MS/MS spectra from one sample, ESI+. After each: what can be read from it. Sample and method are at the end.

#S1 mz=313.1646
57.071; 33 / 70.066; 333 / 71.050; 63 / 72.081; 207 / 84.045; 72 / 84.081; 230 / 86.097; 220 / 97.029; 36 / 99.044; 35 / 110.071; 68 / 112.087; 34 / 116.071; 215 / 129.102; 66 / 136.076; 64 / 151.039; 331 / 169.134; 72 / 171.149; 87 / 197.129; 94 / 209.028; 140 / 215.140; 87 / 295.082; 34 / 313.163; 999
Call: Low-mass fragments fit 116.071 C5H10NO2+, 86.097 C5H12N+, 84.081 C5H10N+, 84.045 C4H6NO+, 72.081 C4H10N+, 71.050 C4H7O+, 70.066 C4H8N+, 57.071 C4H9+. Often a marker: 86.097 (leucine or isoleucine immonium), 84.081 (lysine or pipecolate immonium), 84.045 (glutamate or glutamine fragment); isomers are possible. No formula scored well. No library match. RT 1.3 min.

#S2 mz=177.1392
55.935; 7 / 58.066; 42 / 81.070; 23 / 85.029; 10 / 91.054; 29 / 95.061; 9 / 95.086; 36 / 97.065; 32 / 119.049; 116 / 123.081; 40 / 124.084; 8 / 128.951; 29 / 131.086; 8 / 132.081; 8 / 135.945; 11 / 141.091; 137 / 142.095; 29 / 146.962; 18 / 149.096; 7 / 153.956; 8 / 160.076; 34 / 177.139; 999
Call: Low-mass fragments fit 132.081 C9H10N+, 131.086 C10H11+, 95.086 C7H11+, 95.061 C5H7N2+, 91.054 C7H7+, 81.070 C6H9+, 58.066 C3H8N+. Often a marker: 91.054 (benzyl or tropylium); isomers are possible. No formula scored well. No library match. RT 1.4 min.

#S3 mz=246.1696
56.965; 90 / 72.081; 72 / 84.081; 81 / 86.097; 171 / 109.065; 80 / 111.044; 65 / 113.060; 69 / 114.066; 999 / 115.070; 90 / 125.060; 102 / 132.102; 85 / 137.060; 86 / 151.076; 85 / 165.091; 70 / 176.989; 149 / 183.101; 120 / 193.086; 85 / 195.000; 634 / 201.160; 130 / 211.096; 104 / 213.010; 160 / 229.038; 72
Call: Best ion formula, uncertain: C12H24NO4+. A better scan would help confirm this. RT 1.2 min.

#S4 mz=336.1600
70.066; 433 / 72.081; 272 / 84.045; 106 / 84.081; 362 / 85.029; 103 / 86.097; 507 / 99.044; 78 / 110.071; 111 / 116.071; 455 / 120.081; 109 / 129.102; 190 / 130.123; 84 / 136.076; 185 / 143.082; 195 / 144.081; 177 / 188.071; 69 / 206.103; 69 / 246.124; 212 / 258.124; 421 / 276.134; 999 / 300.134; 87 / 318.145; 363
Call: Low-mass fragments fit 144.081 C10H10N+, 120.081 C8H10N+, 116.071 C5H10NO2+, 86.097 C5H12N+, 85.029 C4H5O2+, 84.081 C5H10N+, 84.045 C4H6NO+, 72.081 C4H10N+, 70.066 C4H8N+. Often a marker: 86.097 (leucine or isoleucine immonium), 84.081 (lysine or pipecolate immonium), 70.066 (proline immonium); isomers are possible. No formula scored well. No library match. RT 1.3 min.

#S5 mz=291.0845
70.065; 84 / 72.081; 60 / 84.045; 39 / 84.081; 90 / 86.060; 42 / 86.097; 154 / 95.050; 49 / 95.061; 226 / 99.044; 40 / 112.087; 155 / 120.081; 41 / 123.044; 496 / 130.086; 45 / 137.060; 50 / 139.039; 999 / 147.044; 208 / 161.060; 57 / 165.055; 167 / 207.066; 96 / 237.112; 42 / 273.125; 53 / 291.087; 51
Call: Low-mass fragments fit 95.061 C5H7N2+, 86.097 C5H12N+, 84.081 C5H10N+, 72.081 C4H10N+, 70.065 C4H8N+. Often a marker: 86.097 (leucine or isoleucine immonium); isomers are possible. No formula scored well. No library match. RT 1.3 min.

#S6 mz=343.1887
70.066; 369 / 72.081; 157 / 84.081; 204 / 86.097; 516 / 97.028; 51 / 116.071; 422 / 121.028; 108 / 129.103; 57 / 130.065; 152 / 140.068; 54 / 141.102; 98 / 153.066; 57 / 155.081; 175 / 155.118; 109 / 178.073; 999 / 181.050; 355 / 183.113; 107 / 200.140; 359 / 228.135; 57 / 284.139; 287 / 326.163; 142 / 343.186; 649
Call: Likely metal adduct ion. (p = 0.62). RT 1.3 min.

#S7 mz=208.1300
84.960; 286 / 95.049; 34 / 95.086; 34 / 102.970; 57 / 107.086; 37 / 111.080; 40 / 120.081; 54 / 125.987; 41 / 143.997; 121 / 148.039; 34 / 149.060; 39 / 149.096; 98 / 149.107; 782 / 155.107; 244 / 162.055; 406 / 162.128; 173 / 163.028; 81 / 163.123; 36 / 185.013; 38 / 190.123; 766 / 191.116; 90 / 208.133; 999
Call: Low-mass fragments fit 149.107 C9H13N2+. No formula scored well. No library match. RT 1.2 min.

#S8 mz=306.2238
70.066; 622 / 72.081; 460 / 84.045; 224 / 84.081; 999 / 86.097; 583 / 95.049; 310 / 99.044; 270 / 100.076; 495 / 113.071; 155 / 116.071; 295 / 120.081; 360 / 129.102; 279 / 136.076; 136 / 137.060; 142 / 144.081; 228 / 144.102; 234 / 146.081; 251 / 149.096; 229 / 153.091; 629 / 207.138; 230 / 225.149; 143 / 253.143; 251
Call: Low-mass fragments fit 144.081 C10H10N+, 120.081 C8H10N+, 86.097 C5H12N+, 84.081 C5H10N+, 84.045 C4H6NO+, 72.081 C4H10N+, 70.066 C4H8N+. Often a marker: 120.081 (phenylalanine immonium), 86.097 (leucine or isoleucine immonium), 84.081 (lysine or pipecolate immonium); isomers are possible. No formula scored well. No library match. RT 1.3 min.

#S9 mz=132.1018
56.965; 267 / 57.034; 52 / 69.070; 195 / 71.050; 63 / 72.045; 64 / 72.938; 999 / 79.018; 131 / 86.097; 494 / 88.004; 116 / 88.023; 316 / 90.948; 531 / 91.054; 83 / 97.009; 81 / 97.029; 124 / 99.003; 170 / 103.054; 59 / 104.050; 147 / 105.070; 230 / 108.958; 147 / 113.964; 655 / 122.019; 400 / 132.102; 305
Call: Likely formula C6H13NO2 ([M+H]+, ion C6H14NO2+). Much of the strong signal is not assigned to this ion. RT 1.2 min.

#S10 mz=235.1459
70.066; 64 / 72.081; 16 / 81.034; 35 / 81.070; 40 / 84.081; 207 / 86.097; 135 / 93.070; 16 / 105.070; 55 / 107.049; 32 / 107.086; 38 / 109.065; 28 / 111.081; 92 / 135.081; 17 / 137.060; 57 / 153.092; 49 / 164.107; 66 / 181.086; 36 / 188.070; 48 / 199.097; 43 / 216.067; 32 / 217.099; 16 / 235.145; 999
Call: Low-mass fragments fit 107.086 C8H11+, 105.070 C8H9+, 93.070 C7H9+, 86.097 C5H12N+, 84.081 C5H10N+, 81.070 C6H9+, 72.081 C4H10N+, 70.066 C4H8N+. Often a marker: 86.097 (leucine or isoleucine immonium), 84.081 (lysine or pipecolate immonium), 70.066 (proline immonium); isomers are possible. No formula scored well. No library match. RT 1.3 min.

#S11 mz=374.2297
70.029; 32 / 70.066; 54 "C4H8N+" / 72.081; 45 "C4H10N+" / 84.045; 56 "C4H6NO+" / 84.081; 81 "C5H10N+" / 86.097; 999 "C5H12N+" / 129.066; 39 / 129.102; 97 "C6H13N2O+" / 130.050; 53 "C5H8NO3+" / 133.061; 108 "C4H9N2O3+" / 144.081; 272 "C10H10N+" / 147.077; 94 "C5H11N2O3+" / 148.061; 79 "C5H10NO4+" / 151.039; 30 / 161.108; 45 "C10H13N2+" / 195.149; 34 / 199.181; 415 "C11H23N2O+" / 227.176; 162 "C12H23N2O2+" / 244.093; 78 "C9H14N3O5+" / 261.144; 65 "C11H21N2O5+"
Call: Tentatively Ile-Ile-Glu, CCC(C)C(N)C(=O)NC(C(=O)NC(CCC(=O)O)C(=O)O)C(C)CC or a related isomer (C17H31N3O6, [M+H]+). (p = 0.51). RT 1.4 min.
Ranked candidates for C17H31N3O6 [M+H]+: 0.16 Ile-Ile-Glu, CCC(C)C(N)C(=O)NC(C(=O)NC(CCC(=O)O)C(=O)O)C(C)CC | 0.10 Leu-Leu-Glu, CC(C)CC(N)C(=O)NC(CC(C)C)C(=O)NC(CCC(=O)O)C(=O)O | 0.07 Ile-Leu-Glu, CCC(C)C(N)C(=O)NC(CC(C)C)C(=O)NC(CCC(=O)O)C(=O)O | 0.05 Leu-Ile-Glu, CCC(C)C(NC(=O)C(N)CC(C)C)C(=O)NC(CCC(=O)O)C(=O)O | 0.62 none of these

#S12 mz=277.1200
70.066; 562 "C4H8N+" / 72.081; 461 "C4H10N+" / 84.045; 395 "C4H6NO+" / 84.081; 859 "C5H10N+" / 86.097; 870 "C5H12N+" / 99.044; 157 "C5H7O2+" / 120.081; 488 "C8H10N+" / 129.102; 417 "C6H13N2O+" / 136.075; 262 "C8H10NO+" / 139.076; 297 "C8H11O2+" / 144.081; 581 "C10H10N+" / 149.097; 276 "C10H13O+" / 159.092; 429 "C10H11N2+" / 166.086; 162 "C9H12NO2+" / 181.086; 340 "C10H13O3+ (C4H4N2O lost)" / 186.092; 923 "C12H12NO+ (C2H5NO3 lost)" / 188.071; 324 "C11H10NO2+ (C3H7NO2 lost)" / 204.102; 155 "C12H14NO2+ (C2H3NO2 lost)" / 230.082; 272 "C13H12NO3+ (CH5NO lost)" / 241.106; 303 / 259.107; 474 "C14H15N2O3+ (H2O lost)" / 277.118; 999 "precursor"
Call: Best ion formula, uncertain: C14H17N2O4+. (p = 0.79). RT 1.3 min.

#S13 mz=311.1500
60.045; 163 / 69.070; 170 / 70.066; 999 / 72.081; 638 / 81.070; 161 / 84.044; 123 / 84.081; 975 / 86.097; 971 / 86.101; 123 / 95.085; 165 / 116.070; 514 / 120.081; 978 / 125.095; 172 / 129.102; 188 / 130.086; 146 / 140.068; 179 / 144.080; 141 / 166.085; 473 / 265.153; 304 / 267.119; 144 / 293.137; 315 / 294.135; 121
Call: Candidate ion formulas, none certain: C17H19N4O2+ 0.50. If right, neutral C17H18N4O2, [M+H]+. Under C17H19N4O2+: fragments: 144.080 C10H10N+, 130.086 C6H12NO2+, 129.102 C6H13N2O+, 125.095 C8H13O+, 120.081 C8H10N+, 116.070 C5H10NO2+, 95.085 C7H11+, 86.097 C5H12N+, 84.081 C5H10N+, 84.044 C4H6NO+, 81.070 C6H9+, 72.081 C4H10N+, 70.066 C4H8N+, 69.070 C5H9+, 60.045 C2H6NO+. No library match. RT 1.3 min.

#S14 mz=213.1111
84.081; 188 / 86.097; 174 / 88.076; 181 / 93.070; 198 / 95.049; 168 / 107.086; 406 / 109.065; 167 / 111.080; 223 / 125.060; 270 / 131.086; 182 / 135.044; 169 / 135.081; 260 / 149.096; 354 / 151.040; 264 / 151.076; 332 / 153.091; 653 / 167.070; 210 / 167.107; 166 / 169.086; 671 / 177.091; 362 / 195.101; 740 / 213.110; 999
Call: Precursor loses H2O to 195.101, 2 H2O to 177.091, C2H4O2 to 153.091, CH2O2 + H2O to 149.096. Low-mass fragments fit 107.086 C8H11+, 93.070 C7H9+, 88.076 C4H10NO+, 84.081 C5H10N+. Often a marker: 84.081 (lysine or pipecolate immonium); isomers are possible. No formula scored well. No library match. RT 1.3 min.

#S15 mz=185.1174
79.055; 151 "C6H7+" / 81.070; 214 "C6H9+" / 84.960; 999 / 85.065; 742 "C5H9O+" / 93.070; 192 "C7H9+ (C3H8O3 lost)" / 95.086; 197 "C7H11+ (C3H6O3 lost)" / 97.065; 165 "C6H9O+ (C4H8O2 lost)" / 102.970; 238 / 107.086; 517 "C8H11+ (C2H6O3 lost)" / 109.065; 659 "C7H9O+ (C3H8O2 lost)" / 111.081; 148 "C7H11O+ (C3H6O2 lost)" / 121.101; 254 / 123.080; 192 "C8H11O+ (C2H6O2 lost)" / 125.060; 336 "C7H9O2+ (C3H8O lost)" / 125.096; 372 "C8H13O+ (C2H4O2 lost)" / 131.086; 201 "C10H11+ (3 H2O lost)" / 139.076; 206 "C8H11O2+ (C2H6O lost)" / 143.997; 224 / 149.096; 281 "C10H13O+ (2 H2O lost)" / 153.055; 179 / 167.070; 181 / 167.107; 543 "C10H15O2+ (H2O lost)"
Call: Likely formula C10H16O3 ([M+H]+, ion C10H17O3+). (p = 0.84). RT 1.2 min.

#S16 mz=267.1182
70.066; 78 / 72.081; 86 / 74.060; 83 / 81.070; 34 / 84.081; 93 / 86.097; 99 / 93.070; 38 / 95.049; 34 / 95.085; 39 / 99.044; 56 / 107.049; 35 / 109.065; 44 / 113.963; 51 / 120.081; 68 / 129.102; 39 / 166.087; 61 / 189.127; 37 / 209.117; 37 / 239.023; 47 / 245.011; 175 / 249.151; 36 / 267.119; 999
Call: Low-mass fragments fit 120.081 C8H10N+, 95.085 C7H11+, 86.097 C5H12N+, 84.081 C5H10N+, 81.070 C6H9+, 74.060 C3H8NO+, 72.081 C4H10N+, 70.066 C4H8N+. Often a marker: 120.081 (phenylalanine immonium), 86.097 (leucine or isoleucine immonium), 84.081 (lysine or pipecolate immonium); isomers are possible. No formula scored well. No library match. RT 1.3 min.

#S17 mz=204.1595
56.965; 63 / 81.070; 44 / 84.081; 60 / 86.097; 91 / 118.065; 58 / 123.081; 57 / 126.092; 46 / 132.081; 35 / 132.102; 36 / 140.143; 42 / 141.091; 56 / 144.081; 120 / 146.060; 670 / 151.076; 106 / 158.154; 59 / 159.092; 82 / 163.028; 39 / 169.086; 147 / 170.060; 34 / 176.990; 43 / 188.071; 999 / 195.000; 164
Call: Ion formula C10H22NO3+; adduct and structure open. A better scan would help confirm this. Much of the strong signal is not assigned to this ion. RT 1.2 min.

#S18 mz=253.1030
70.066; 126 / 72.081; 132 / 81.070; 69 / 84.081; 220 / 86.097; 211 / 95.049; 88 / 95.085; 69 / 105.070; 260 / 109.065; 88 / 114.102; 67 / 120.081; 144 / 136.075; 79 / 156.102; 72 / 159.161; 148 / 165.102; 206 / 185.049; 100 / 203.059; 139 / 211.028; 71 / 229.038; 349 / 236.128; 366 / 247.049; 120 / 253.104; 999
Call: Low-mass fragments fit 114.102 C5H12N3+, 95.085 C7H11+, 81.070 C6H9+, 72.081 C4H10N+. No formula scored well. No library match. RT 1.3 min.

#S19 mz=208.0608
84.960; 79 / 143.997; 30 / 148.039; 50 "C8H6NO2+ (C2H4O2 lost)" / 149.096; 55 / 155.107; 61 / 162.055; 999 "C9H8NO2+ (CH2O2 lost)" / 162.128; 42 / 163.059; 34 / 190.050; 45 "C10H8NO3+ (H2O lost)" / 190.123; 212 / 208.061; 71 "precursor"
Call: Likely formula C10H9NO4 ([M+H]+, ion C10H10NO4+). (p = 0.87). RT 1.4 min.

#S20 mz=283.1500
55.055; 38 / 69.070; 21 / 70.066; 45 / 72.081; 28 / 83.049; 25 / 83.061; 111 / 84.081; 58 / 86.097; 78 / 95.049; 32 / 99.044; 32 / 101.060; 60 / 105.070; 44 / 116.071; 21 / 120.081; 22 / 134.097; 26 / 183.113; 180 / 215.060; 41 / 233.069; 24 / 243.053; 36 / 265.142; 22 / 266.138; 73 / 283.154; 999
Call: Candidate ion formulas, none certain: C10H23N2O7+ 0.72. If right, neutral C10H22N2O7, [M+H]+. Under C10H23N2O7+: fragment formulas: 183.113 C9H15N2O2+, 134.097 C9H12N+, 120.081 C8H10N+, 116.071 C5H10NO2+, 105.070 C8H9+, 101.060 C5H9O2+, 99.044 C5H7O2+, 95.049 C6H7O+, 86.097 C5H12N+, 84.081 C5H10N+, 83.061 C4H7N2+, 83.049 C5H7O+, 72.081 C4H10N+, 70.066 C4H8N+, 69.070 C5H9+, 55.055 C4H7+. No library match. RT 1.2 min.

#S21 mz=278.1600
70.066; 866 "C4H8N+" / 71.050; 165 "C4H7O+" / 72.081; 460 "C4H10N+" / 83.049; 290 "C5H7O+" / 84.081; 999 "C5H10N+" / 86.097; 566 "C5H12N+" / 95.049; 325 "C6H7O+" / 99.044; 507 "C5H7O2+" / 101.060; 167 "C5H9O2+" / 109.065; 278 "C7H9O+" / 114.066; 449 / 120.081; 345 "C8H10N+" / 149.024; 479 "C8H5O3+" / 149.096; 182 "C10H13O+" / 155.070; 511 / 183.102; 374 "C10H15O3+ (C2H9NO3 lost)" / 186.091; 406 / 195.000; 288 / 207.102; 383 "C12H15O3+ (H9NO3 lost)" / 225.113; 549 "C12H17O4+ (2 H2O + NH3 lost)" / 233.094; 516 / 243.123; 437 "C12H19O5+ (H2O + NH3 lost)"
Call: Best ion formula, uncertain: C12H24NO6+. A better scan would help confirm this. (p = 0.81). RT 1.2 min.

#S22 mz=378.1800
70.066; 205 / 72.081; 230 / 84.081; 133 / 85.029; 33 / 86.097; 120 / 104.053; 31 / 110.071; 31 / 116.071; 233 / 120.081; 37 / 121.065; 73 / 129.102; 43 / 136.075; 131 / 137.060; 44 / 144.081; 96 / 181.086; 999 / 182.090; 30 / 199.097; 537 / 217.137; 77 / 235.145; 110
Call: Low-mass fragments fit 144.081 C10H10N+, 116.071 C5H10NO2+, 86.097 C5H12N+, 84.081 C5H10N+, 72.081 C4H10N+, 70.066 C4H8N+. Often a marker: 70.066 (proline immonium); isomers are possible. No formula scored well. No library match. RT 1.3 min.

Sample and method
Species: Homo sapiens
Instrument: Q Exactive
Study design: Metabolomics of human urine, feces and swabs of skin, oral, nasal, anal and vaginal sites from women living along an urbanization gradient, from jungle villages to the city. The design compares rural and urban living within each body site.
Clinical group: healthy
Material: feces
Method: C18 positive ESI, Q Exactive
Extract: ethanol-water (9:1)
Project: Amerindians UrbanizationGradient
